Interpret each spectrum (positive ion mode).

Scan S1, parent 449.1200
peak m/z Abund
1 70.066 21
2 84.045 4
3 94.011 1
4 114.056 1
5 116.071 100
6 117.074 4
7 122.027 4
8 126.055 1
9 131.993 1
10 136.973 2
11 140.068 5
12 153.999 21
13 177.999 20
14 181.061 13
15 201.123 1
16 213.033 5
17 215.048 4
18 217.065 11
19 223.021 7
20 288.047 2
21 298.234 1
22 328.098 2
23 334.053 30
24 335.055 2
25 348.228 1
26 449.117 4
By mass alone: 116.071 C5H10NO2+, 70.066 C4H8N+. Often a marker: 70.066 (proline immonium); isomers are possible. Candidate ion formulas, none certain: C21H25N2O5S2+ 0.15. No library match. RT = 0.5 min

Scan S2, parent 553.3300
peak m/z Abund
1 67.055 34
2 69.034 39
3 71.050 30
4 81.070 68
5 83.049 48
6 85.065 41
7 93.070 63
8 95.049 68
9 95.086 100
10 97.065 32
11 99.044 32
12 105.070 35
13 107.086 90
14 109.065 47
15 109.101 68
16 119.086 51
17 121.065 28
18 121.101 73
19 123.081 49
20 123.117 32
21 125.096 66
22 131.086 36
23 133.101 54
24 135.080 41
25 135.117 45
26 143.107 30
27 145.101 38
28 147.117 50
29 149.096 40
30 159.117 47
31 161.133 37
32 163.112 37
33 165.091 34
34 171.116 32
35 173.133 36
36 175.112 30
Tentative composition C29H49N2O6S+. A better scan would help confirm this. Confidence 0.69. RT = 2.9 min.
Annotated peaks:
175.112 C12H15O+
173.133 C13H17+
171.116 C13H15+
165.091 C10H13O2+
163.112 C11H15O+
161.133 C12H17+
159.117 C12H15+
149.096 C10H13O+
147.117 C11H15+
145.101 C11H13+
143.107 C8H15O2+
135.117 C10H15+
135.080 C9H11O+
133.101 C10H13+
131.086 C10H11+
125.096 C8H13O+
123.117 C9H15+
123.081 C8H11O+
121.065 C8H9O+
119.086 C9H11+
109.101 C8H13+
109.065 C7H9O+
107.086 C8H11+
105.070 C8H9+
99.044 C5H7O2+
97.065 C6H9O+
95.086 C7H11+
95.049 C6H7O+
93.070 C7H9+
85.065 C5H9O+
83.049 C5H7O+
81.070 C6H9+
71.050 C4H7O+
69.034 C4H5O+
67.055 C5H7+

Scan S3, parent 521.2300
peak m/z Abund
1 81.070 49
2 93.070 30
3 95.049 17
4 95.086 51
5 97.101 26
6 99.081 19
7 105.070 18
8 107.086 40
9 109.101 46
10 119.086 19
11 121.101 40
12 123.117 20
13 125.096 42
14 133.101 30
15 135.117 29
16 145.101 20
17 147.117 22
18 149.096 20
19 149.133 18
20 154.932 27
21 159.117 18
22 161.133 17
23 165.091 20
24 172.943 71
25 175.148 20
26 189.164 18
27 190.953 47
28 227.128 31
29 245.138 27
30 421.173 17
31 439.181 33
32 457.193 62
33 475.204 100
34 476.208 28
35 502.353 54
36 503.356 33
By mass alone: 161.133 C12H17+, 159.117 C12H15+, 149.133 C11H17+, 149.096 C10H13O+, 147.117 C11H15+, 145.101 C11H13+, 135.117 C10H15+, 133.101 C10H13+, 123.117 C9H15+, 119.086 C9H11+, 109.101 C8H13+, 107.086 C8H11+, 105.070 C8H9+, 97.101 C7H13+, 95.086 C7H11+, 93.070 C7H9+, 81.070 C6H9+. Formula: undetermined. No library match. RT = 3.2 min

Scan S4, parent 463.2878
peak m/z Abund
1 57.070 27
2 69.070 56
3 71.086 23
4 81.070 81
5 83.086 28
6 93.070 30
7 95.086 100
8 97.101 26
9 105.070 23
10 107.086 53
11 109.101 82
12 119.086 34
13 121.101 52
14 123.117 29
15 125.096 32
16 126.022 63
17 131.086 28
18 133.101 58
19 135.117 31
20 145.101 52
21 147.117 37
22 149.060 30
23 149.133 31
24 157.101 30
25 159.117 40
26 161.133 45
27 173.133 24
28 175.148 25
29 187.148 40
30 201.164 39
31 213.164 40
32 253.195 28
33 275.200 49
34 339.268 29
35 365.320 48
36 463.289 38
By mass alone: 173.133 C13H17+, 161.133 C12H17+, 159.117 C12H15+, 157.101 C12H13+, 149.133 C11H17+, 147.117 C11H15+, 145.101 C11H13+, 135.117 C10H15+, 133.101 C10H13+, 131.086 C10H11+, 123.117 C9H15+, 119.086 C9H11+, 109.101 C8H13+, 107.086 C8H11+, 105.070 C8H9+, 97.101 C7H13+, 95.086 C7H11+, 93.070 C7H9+, 83.086 C6H11+, 81.070 C6H9+, 71.086 C5H11+, 69.070 C5H9+, 57.070 C4H9+. Candidate ion formulas, none certain: C27H43O4S+ 0.49. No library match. RT = 4.0 min

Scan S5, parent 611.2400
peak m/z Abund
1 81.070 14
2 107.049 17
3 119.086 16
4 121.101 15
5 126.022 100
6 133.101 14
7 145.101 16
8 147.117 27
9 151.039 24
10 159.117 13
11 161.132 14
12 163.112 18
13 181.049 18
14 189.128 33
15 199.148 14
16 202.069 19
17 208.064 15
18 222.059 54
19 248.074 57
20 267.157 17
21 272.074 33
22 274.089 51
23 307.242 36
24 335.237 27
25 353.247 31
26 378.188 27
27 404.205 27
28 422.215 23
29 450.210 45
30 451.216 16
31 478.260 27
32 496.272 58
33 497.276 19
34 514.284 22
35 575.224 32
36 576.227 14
By mass alone: 161.132 C12H17+, 159.117 C12H15+, 147.117 C11H15+, 145.101 C11H13+, 133.101 C10H13+, 119.086 C9H11+, 81.070 C6H9+. Formula: undetermined. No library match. RT = 2.2 min

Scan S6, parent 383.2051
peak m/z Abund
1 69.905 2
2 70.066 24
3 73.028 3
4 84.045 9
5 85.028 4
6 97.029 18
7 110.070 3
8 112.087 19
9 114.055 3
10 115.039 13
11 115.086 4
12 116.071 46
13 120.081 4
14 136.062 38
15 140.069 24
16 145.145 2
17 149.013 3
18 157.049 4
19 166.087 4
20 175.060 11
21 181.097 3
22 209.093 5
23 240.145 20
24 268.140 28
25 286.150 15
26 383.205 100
Ion C16H27N6O5+, likely [M+H]+ of C16H26N6O5; structure open. A better scan would help confirm this. Confidence 0.74. RT = 0.6 min.
Candidates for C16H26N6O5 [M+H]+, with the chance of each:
N=C(N)NCCCC(NC(=O)C1CCC(=O)N1)C(=O)N1CCCC1C(=O)O (in silico): 0.11
none of these: 0.89
Annotated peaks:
383.205 precursor
286.150 C11H20N5O4+ (loss of C5H7NO)
268.140 C11H18N5O3+
240.145 C10H18N5O2+
209.093 C10H13N2O3+
181.097 C9H13N2O2+
166.087 C9H12NO2+
157.049 C7H9O4+
145.145 C6H17N4+
140.069 C5H8N4O+•
136.062 C5H6N5+
120.081 C8H10N+
116.071 C5H10NO2+
115.086 C5H11N2O+
115.039 C5H7O3+
114.055 C5H8NO2+
112.087 C5H10N3+
110.070 C5H8N3+
97.029 C5H5O2+
85.028 C4H5O2+
84.045 C4H6NO+
73.028 C3H5O2+
70.066 C4H8N+

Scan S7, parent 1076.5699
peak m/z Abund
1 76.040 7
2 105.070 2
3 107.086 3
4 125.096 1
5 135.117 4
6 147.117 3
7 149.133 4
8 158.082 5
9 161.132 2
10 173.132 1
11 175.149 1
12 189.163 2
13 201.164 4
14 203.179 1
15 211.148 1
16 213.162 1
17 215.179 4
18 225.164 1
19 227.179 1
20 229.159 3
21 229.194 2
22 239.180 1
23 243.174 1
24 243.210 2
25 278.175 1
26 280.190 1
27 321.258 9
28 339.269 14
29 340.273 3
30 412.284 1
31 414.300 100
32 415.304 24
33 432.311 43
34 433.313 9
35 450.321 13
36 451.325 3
Ion C52H90N3O16S2+, likely [2M+NH4]+ of C26H43NO8S; structure open. Class: Steroids and steroid derivatives. This ion alone may not settle the call. Confidence 0.84. RT = 3.0 min.
Annotated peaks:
432.311 C26H42NO4+
414.300 C26H40NO3+
339.269 C24H35O+
201.164 C15H21+
158.082 C7H12NO3+
76.040 C2H6NO2+

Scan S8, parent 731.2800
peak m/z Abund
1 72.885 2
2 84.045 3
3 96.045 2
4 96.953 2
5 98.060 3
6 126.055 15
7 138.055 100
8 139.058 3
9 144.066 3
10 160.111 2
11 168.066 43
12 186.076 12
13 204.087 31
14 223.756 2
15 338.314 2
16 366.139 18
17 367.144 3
Candidate ion formulas, none certain: C39H43N2O12+ 0.36. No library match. RT = 1.4 min

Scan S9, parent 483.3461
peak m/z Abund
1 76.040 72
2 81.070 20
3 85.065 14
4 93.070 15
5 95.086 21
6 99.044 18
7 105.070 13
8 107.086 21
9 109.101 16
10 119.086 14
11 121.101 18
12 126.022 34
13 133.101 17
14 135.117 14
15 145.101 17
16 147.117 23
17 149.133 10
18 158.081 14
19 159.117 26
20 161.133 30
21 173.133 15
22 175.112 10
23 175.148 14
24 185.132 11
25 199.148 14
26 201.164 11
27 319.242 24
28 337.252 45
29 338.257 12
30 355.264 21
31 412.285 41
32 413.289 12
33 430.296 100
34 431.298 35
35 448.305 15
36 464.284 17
Likely glycohyocholic acid, CC(CCC(=O)NCC(=O)O)C1CCC2C3C(O)C(O)C4CC(O)CCC4(C)C3CCC12C or a close isomer (C26H43NO6, [M+NH4]+). Class: Steroids and steroid derivatives. Confidence 0.77. RT = 2.9 min.
Candidates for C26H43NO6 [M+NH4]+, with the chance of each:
glycohyocholic acid, CC(CCC(=O)NCC(=O)O)C1CCC2C3C(O)C(O)C4CC(O)CCC4(C)C3CCC12C: 0.42
CC(CCC(=O)NCC(=O)O)C1CCC2C3(O)CCC4CC(O)CCC4(C)C3CC(O)C12C: 0.06
CC(CCC(=O)NCC(=O)O)C1CCC2C3CC(O)C4(O)CC(O)CCC4(C)C3CCC12C: 0.05
none of these: 0.47
Annotated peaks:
448.305 C26H42NO5+ (loss of H2O + NH3)
430.296 C26H40NO4+ (loss of 2 H2O + NH3)
412.285 C26H38NO3+ (loss of H9NO3)
355.264 C24H35O2+
337.252 C24H33O+
319.242 C24H31+
201.164 C15H21+
199.148 C15H19+
185.132 C14H17+
175.148 C13H19+
175.112 C12H15O+
173.133 C13H17+
161.133 C12H17+
159.117 C12H15+
158.081 C7H12NO3+
149.133 C11H17+
147.117 C11H15+
145.101 C11H13+
135.117 C10H15+
133.101 C10H13+
119.086 C9H11+
109.101 C8H13+
107.086 C8H11+
105.070 C8H9+
99.044 C5H7O2+
95.086 C7H11+
93.070 C7H9+
85.065 C5H9O+
81.070 C6H9+
76.040 C2H6NO2+

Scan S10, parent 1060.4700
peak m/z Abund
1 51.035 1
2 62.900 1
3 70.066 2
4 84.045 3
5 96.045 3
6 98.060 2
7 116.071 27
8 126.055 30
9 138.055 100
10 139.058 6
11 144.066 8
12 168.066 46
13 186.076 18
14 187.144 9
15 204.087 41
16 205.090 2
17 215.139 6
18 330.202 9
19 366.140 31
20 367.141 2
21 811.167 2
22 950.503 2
By mass alone: 144.066 C6H10NO3+, 116.071 C5H10NO2+. Formula: undetermined. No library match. RT = 1.5 min

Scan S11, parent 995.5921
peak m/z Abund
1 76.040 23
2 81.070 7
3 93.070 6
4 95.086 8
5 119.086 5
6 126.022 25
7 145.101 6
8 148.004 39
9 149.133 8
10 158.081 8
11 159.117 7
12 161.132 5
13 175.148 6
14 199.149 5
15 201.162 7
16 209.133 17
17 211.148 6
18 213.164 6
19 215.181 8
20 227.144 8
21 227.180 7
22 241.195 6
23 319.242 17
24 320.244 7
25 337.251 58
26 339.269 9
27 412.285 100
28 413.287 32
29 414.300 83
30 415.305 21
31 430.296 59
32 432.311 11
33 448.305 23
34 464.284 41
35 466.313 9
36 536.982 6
By mass alone: 161.132 C12H17+, 159.117 C12H15+, 149.133 C11H17+, 145.101 C11H13+, 95.086 C7H11+, 93.070 C7H9+, 81.070 C6H9+, 76.040 C2H6NO2+. Formula: undetermined. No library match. RT = 3.0 min

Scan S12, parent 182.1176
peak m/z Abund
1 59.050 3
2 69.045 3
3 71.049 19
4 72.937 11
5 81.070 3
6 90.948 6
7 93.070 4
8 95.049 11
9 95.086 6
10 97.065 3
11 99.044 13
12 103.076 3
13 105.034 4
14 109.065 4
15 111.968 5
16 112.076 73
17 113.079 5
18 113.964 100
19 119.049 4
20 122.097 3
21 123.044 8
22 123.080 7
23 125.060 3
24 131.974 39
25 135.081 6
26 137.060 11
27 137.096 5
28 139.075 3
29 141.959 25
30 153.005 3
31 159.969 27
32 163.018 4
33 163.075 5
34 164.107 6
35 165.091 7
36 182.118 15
Ion C10H16NO2+, likely [M+H]+ of C10H15NO2; structure open. Much of the strong signal is not assigned to this ion. RT = 0.8 min

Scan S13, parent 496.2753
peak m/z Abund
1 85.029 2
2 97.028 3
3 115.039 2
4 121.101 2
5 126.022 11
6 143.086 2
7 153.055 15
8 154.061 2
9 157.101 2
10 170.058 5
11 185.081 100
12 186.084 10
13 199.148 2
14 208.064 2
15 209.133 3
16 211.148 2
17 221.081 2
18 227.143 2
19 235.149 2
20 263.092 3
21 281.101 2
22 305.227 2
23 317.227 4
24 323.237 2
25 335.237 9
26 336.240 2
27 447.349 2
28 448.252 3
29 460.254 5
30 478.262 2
Tentative composition C26H42NO6S+. A better scan would help confirm this. Confidence 0.78. RT = 1.6 min.
Annotated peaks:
460.254 C26H38NO4S+ (loss of 2 H2O)
335.237 C24H31O+
185.081 C9H13O4+
153.055 C8H9O3+
126.022 C2H8NO3S+

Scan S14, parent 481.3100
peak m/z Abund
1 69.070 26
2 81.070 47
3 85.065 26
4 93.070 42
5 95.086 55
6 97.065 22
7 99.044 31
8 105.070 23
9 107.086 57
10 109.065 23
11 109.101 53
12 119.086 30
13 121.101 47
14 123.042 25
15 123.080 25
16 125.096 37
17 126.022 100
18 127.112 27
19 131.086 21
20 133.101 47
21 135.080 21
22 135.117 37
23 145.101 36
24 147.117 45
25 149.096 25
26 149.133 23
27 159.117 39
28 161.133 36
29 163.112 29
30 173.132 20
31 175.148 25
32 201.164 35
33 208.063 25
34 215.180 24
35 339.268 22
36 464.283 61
Mass differences fit NH3 to 464.283. Candidate ion formulas, none certain: C26H45N2O4S+ 0.77. If C26H45N2O4S+: fragments: 464.283 C26H42NO4S+, 339.268 C24H35O+, 215.180 C16H23+, 208.063 C7H14NO4S+, 201.164 C15H21+, 175.148 C13H19+, 173.132 C13H17+, 163.112 C11H15O+, 161.133 C12H17+, 159.117 C12H15+, 149.133 C11H17+, 149.096 C10H13O+, 147.117 C11H15+, 145.101 C11H13+, 135.117 C10H15+, 135.080 C9H11O+, 133.101 C10H13+, 131.086 C10H11+, 127.112 C8H15O+, 126.022 C2H8NO3S+, 125.096 C8H13O+, 123.080 C8H11O+, 119.086 C9H11+, 109.101 C8H13+, 109.065 C7H9O+, 107.086 C8H11+, 105.070 C8H9+, 99.044 C5H7O2+, 97.065 C6H9O+, 95.086 C7H11+, 93.070 C7H9+, 85.065 C5H9O+, 81.070 C6H9+, 69.070 C5H9+. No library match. RT = 3.4 min

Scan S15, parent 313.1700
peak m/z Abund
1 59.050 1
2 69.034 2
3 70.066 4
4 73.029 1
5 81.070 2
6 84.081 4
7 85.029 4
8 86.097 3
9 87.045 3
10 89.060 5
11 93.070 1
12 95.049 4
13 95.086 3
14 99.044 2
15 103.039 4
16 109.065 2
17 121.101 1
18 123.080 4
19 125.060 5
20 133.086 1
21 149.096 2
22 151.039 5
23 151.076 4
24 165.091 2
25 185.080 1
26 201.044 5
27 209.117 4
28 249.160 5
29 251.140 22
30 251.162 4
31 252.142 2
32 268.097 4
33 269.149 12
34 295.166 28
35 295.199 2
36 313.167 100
By mass alone: 133.086 C6H13O3+, 103.039 C4H7O3+, 95.086 C7H11+, 89.060 C4H9O2+, 87.045 C4H7O2+, 86.097 C5H12N+, 85.029 C4H5O2+, 84.081 C5H10N+, 81.070 C6H9+, 70.066 C4H8N+, 69.034 C4H5O+. Often a marker: 89.060 (polyethylene glycol unit); isomers are possible. Formula: undetermined. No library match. RT = 1.7 min

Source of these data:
Sample origin: Homo sapiens
Mass spectrometer: Q Exactive
Sample: time: day 2; extract: ethanol-water (9:1); method: C18 reverse phase, positive ESI, Q Exactive; material: feces
